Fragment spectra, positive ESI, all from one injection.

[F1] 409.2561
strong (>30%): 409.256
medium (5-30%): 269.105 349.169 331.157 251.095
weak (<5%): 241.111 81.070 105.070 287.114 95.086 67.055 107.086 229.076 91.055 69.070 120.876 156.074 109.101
Fragments with one fitting formula: 107.086 C8H11+, 105.070 C8H9+, 95.086 C7H11+, 91.055 C7H7+, 81.070 C6H9+, 69.070 C5H9+, 67.055 C5H7+. Formula: undetermined. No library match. Observed at 4.2 min.

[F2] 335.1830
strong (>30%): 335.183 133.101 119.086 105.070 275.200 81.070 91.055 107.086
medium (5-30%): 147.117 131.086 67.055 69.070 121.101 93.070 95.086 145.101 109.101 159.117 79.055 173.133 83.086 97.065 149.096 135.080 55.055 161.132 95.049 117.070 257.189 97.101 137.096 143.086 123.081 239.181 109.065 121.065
Fragments with one fitting formula: 173.133 C13H17+, 161.132 C12H17+, 159.117 C12H15+, 149.096 C10H13O+, 147.117 C11H15+, 145.101 C11H13+, 143.086 C11H11+, 137.096 C9H13O+, 135.080 C9H11O+, 133.101 C10H13+, 131.086 C10H11+, 123.081 C8H11O+, 121.065 C8H9O+, 119.086 C9H11+, 117.070 C9H9+, 109.101 C8H13+, 109.065 C7H9O+, 107.086 C8H11+, 105.070 C8H9+, 97.101 C7H13+, 97.065 C6H9O+, 95.086 C7H11+, 95.049 C6H7O+, 93.070 C7H9+, 91.055 C7H7+, 83.086 C6H11+, 81.070 C6H9+, 79.055 C6H7+, 69.070 C5H9+, 67.055 C5H7+, 55.055 C4H7+. Often a marker: 91.055 (benzyl or tropylium); isomers are possible. Formula: undetermined. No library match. Observed at 4.2 min.

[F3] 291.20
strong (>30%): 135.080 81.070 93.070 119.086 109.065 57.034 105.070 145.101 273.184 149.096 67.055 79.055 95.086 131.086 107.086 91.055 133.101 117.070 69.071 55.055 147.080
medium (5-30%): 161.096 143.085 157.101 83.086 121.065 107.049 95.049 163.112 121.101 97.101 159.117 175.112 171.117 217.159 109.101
Fragments with one fitting formula: 97.101 C7H13+, 91.055 C7H7+, 83.086 C6H11+, 81.070 C6H9+, 79.055 C6H7+, 69.071 C5H9+, 67.055 C5H7+, 57.034 C3H5O+. Often a marker: 91.055 (benzyl or tropylium); isomers are possible. Formula: undetermined. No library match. Observed at 4.3 min.

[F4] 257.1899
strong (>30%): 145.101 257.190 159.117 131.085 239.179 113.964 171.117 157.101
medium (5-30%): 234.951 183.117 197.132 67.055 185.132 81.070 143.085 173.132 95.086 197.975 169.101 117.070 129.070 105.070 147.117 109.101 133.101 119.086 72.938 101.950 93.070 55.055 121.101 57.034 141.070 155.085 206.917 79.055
Fragments with one fitting formula: 173.132 C13H17+, 169.101 C13H13+, 159.117 C12H15+, 157.101 C12H13+, 145.101 C11H13+, 143.085 C11H11+, 141.070 C11H9+, 133.101 C10H13+, 131.085 C10H11+, 129.070 C10H9+, 119.086 C9H11+, 117.070 C9H9+, 109.101 C8H13+, 105.070 C8H9+, 95.086 C7H11+, 93.070 C7H9+, 81.070 C6H9+, 79.055 C6H7+, 67.055 C5H7+, 57.034 C3H5O+, 55.055 C4H7+. Formula: undetermined. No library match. Observed at 4.2 min.

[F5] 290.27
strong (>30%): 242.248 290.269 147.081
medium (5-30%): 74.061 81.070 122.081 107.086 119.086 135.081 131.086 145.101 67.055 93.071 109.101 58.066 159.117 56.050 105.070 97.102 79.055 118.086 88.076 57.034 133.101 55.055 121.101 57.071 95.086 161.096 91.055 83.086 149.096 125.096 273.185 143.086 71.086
Fragments with one fitting formula: 122.081 C4H12NO3+, 118.086 C5H12NO2+, 88.076 C4H10NO+, 83.086 C6H11+, 81.070 C6H9+, 79.055 C6H7+, 74.061 C3H8NO+, 71.086 C5H11+, 67.055 C5H7+, 58.066 C3H8N+, 57.071 C4H9+, 57.034 C3H5O+, 56.050 C3H6N+, 55.055 C4H7+. Formula: undetermined. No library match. Observed at 4.4 min.

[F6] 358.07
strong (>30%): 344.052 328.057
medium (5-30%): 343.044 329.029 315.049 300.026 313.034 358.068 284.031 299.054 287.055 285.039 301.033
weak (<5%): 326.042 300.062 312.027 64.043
Likely iron adduct ion: FeC14H22O7+. Observed at 4.3 min.

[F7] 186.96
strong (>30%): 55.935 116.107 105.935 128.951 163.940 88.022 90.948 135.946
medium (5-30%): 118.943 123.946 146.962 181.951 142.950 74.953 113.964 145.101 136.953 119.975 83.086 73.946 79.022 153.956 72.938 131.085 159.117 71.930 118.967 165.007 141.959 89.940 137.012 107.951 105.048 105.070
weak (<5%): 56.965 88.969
Reads as inorganic or metal-containing ion. Observed at 4.2 min.

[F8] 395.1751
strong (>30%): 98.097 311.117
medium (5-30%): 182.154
Fragments with one fitting formula: 98.097 C6H12N+. Formula: undetermined. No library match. Observed at 4.4 min.

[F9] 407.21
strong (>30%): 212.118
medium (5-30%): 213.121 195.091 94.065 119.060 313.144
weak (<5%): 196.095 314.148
Fragments with one fitting formula: 119.060 C7H7N2+, 94.065 C6H8N+. Formula: undetermined. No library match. Observed at 4.2 min.

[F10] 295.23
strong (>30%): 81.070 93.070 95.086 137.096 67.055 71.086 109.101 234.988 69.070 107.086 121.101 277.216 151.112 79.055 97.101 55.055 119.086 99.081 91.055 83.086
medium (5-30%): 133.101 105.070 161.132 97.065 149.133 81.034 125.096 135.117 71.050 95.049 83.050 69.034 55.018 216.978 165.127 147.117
Fragments with one fitting formula: 95.086 C7H11+, 95.049 C6H7O+, 93.070 C7H9+, 91.055 C7H7+, 83.086 C6H11+, 83.050 C5H7O+, 81.070 C6H9+, 81.034 C5H5O+, 79.055 C6H7+, 71.086 C5H11+, 71.050 C4H7O+, 69.070 C5H9+, 69.034 C4H5O+, 67.055 C5H7+, 55.055 C4H7+, 55.018 C3H3O+. Often a marker: 91.055 (benzyl or tropylium); isomers are possible. Formula: undetermined. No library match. Observed at 4.2 min.

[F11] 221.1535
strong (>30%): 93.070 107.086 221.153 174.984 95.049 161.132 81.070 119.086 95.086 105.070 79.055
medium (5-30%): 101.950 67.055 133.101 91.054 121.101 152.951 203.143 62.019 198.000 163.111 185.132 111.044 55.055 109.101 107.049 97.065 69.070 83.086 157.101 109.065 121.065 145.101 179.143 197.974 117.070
Fragments with one fitting formula: 145.101 C11H13+, 133.101 C10H13+, 121.065 C8H9O+, 119.086 C9H11+, 117.070 C9H9+, 111.044 C6H7O2+, 109.101 C8H13+, 109.065 C7H9O+, 107.086 C8H11+, 107.049 C7H7O+, 105.070 C8H9+, 97.065 C6H9O+, 95.086 C7H11+, 95.049 C6H7O+, 93.070 C7H9+, 91.054 C7H7+, 83.086 C6H11+, 81.070 C6H9+, 79.055 C6H7+, 69.070 C5H9+, 67.055 C5H7+, 55.055 C4H7+. Often a marker: 91.054 (benzyl or tropylium); isomers are possible. Formula: undetermined. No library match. Observed at 4.2 min.

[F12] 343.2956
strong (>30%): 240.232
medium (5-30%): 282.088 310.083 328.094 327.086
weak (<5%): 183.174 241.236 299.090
Formula: undetermined. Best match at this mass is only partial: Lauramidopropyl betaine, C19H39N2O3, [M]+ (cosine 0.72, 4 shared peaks). Observed at 4.3 min.

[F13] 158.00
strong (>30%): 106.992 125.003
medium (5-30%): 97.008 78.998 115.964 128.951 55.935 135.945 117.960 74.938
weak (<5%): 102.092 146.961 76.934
Reads as inorganic or metal-containing ion. A better scan would help confirm this. Observed at 4.3 min.

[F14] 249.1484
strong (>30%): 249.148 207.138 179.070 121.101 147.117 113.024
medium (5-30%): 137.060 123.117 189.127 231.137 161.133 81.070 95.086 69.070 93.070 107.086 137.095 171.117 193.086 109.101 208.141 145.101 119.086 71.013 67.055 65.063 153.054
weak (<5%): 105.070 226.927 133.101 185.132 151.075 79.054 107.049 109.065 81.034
Fragments with one fitting formula: 161.133 C12H17+, 153.054 C8H9O3+, 147.117 C11H15+, 145.101 C11H13+, 133.101 C10H13+, 123.117 C9H15+, 119.086 C9H11+, 113.024 C5H5O3+, 109.101 C8H13+, 107.086 C8H11+, 105.070 C8H9+, 95.086 C7H11+, 93.070 C7H9+, 81.070 C6H9+, 79.054 C6H7+, 71.013 C3H3O2+, 69.070 C5H9+, 67.055 C5H7+. Formula: undetermined. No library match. Observed at 4.2 min.

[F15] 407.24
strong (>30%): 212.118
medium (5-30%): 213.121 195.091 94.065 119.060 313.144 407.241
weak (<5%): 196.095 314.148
Fragments with one fitting formula: 119.060 C7H7N2+, 94.065 C6H8N+. Formula: undetermined. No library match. Observed at 4.1 min.

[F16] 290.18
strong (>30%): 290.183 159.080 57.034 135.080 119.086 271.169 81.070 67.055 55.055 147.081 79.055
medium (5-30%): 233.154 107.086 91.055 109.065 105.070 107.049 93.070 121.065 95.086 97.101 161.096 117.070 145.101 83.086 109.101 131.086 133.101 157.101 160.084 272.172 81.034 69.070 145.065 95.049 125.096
Fragments with one fitting formula: 125.096 C8H13O+, 109.101 C8H13+, 97.101 C7H13+, 95.086 C7H11+, 83.086 C6H11+, 81.070 C6H9+, 81.034 C5H5O+, 79.055 C6H7+, 69.070 C5H9+, 67.055 C5H7+. Formula: undetermined. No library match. Observed at 4.3 min.

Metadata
Species: Euphorbiaceae
MS platform: Q-Exactive Plus
Preparation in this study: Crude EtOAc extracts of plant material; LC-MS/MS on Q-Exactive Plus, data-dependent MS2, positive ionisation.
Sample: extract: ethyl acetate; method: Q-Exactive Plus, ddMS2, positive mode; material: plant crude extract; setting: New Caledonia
Dataset: New Caledonian Euphorbiaceae part2
MassIVE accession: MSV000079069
